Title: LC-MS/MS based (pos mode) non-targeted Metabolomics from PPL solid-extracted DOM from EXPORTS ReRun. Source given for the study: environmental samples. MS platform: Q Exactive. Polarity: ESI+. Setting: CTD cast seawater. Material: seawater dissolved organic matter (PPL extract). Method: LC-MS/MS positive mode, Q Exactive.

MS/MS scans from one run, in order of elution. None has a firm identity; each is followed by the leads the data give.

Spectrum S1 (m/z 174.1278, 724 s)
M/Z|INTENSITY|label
174.1276|100|C12H16N+ precursor
159.1041|8|C11H13N+•
158.0956|2|
145.0884|4|C10H11N+•
144.0806|2|C10H10N+ (loss of C2H6)
132.0809|24|C9H10N+ (loss of C3H6)
118.0652|6|C8H8N+ (loss of C4H8)
102.0919|9|
73.0290|10|
What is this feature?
Likely 2,2,4-Trimethyl-1,2-dihydroquinoline, CC1=CC(C)(C)Nc2ccccc21 (C12H15N, [M+H]+). Class: Quinolines and derivatives.
Ranked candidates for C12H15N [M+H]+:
- 2,2,4-Trimethyl-1,2-dihydroquinoline, CC1=CC(C)(C)Nc2ccccc21: 0.76
- other: 0.24

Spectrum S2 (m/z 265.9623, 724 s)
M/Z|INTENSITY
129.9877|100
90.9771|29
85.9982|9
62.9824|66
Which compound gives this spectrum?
Likely inorganic or metal-containing ion.

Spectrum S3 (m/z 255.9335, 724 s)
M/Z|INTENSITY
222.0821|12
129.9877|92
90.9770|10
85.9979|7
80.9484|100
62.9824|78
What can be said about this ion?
Likely inorganic or metal-containing ion.

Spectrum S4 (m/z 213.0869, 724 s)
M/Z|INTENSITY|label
213.0872|42|C9H13N2O4+ precursor
141.0660|69|C6H9N2O2+ (loss of C3H4O2)
132.8296|5|
73.0290|100|C3H5O2+
69.0454|6|C3H5N2+
Which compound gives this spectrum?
C9H13N2O4+; most likely C9H12N2O4 as [M+H]+. No structure assigned.
Ranked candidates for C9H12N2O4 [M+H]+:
- 3-[3-(2-carboxyethyl)imidazol-3-ium-1-yl]propanoic acid, O=C([O-])CC[n+]1ccn(CCC(=O)O)c1: 0.15
- other: 0.85

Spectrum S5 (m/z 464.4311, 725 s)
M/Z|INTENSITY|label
370.7001|5|
357.1468|21|
303.3154|9|
217.8314|34|
168.1882|5|
74.0970|100|
57.0705|9|C4H9+
What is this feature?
The ion is C26H58NO5+. Class: Organooxygen compounds. This scan alone may not settle the call.

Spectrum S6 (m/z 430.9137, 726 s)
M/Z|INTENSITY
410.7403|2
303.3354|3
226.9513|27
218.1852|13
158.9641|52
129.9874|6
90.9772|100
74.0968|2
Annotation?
Likely salt cluster ion: C6H6O12Na7+.

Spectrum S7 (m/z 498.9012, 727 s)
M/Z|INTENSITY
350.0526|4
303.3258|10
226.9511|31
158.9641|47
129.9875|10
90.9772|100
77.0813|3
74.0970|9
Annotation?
Likely salt cluster ion: C7H3O10F6Na6+.

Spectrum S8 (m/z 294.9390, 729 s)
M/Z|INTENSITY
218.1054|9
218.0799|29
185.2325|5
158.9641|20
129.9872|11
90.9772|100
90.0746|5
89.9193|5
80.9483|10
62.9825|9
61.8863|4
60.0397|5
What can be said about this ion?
Likely inorganic or metal-containing ion.

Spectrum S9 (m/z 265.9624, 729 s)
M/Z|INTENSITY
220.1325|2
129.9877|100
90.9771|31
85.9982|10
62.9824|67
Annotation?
Likely inorganic or metal-containing ion.

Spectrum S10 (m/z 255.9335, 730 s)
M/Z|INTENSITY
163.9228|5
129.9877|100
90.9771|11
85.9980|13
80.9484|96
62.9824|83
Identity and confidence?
Likely inorganic or metal-containing ion.

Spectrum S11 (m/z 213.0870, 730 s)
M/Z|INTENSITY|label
213.0873|47|C9H13N2O4+ precursor
167.0819|6|C8H11N2O2+ (loss of CH2O2)
141.0658|68|C6H9N2O2+ (loss of C3H4O2)
87.9630|4|
73.0290|100|C3H5O2+
Annotation?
C9H13N2O4+; most likely C9H12N2O4 as [M+H]+. No structure assigned.
Ranked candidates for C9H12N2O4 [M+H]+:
- 3-[3-(2-carboxyethyl)imidazol-3-ium-1-yl]propanoic acid, O=C([O-])CC[n+]1ccn(CCC(=O)O)c1: 0.15
- other: 0.85

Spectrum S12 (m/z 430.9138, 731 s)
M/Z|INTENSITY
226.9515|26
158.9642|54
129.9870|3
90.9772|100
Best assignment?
Likely salt cluster ion: C6H6O12Na7+.

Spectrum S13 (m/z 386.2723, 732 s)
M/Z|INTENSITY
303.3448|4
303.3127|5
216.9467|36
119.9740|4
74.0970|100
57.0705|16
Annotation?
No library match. No confident formula. Small ions: 74.0970 C4H12N+, 57.0705 C4H9+.

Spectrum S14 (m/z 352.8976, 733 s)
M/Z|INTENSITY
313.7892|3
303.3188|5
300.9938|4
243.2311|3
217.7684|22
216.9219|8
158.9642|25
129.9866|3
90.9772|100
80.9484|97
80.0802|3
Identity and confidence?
Likely inorganic or metal-containing ion.

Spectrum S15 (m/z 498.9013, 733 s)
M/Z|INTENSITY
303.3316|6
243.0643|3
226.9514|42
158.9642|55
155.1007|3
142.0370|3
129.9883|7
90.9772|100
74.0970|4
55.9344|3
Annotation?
Likely salt cluster ion: C7H3O10F6Na6+.

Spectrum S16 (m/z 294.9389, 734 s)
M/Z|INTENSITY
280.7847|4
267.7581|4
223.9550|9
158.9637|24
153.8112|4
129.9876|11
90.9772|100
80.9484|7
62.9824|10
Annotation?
Likely inorganic or metal-containing ion.

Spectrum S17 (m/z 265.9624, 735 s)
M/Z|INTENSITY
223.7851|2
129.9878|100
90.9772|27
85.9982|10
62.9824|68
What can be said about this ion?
Likely inorganic or metal-containing ion.

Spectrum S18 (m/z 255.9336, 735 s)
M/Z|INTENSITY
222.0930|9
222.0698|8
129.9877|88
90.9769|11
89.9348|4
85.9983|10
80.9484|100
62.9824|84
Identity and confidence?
Likely inorganic or metal-containing ion.

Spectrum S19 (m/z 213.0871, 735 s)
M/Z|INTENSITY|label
213.0871|46|C9H13N2O4+ precursor
164.1889|5|
141.0657|71|C6H9N2O2+ (loss of C3H4O2)
126.1183|6|
113.0623|5|
73.9391|4|
73.0290|100|C3H5O2+
Best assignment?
C9H13N2O4+; most likely C9H12N2O4 as [M+H]+. No structure assigned.

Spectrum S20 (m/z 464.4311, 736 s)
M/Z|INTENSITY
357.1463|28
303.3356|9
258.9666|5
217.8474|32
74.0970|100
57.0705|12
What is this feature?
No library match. No confident formula. Small ions: 74.0970 C4H12N+, 57.0705 C4H9+.

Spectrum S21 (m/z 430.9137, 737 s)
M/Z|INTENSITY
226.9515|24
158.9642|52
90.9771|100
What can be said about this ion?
Likely salt cluster ion: C6H6O12Na7+.

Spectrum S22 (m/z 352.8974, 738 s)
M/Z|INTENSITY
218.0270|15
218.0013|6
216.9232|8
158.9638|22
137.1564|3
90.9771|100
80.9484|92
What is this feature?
Likely inorganic or metal-containing ion.
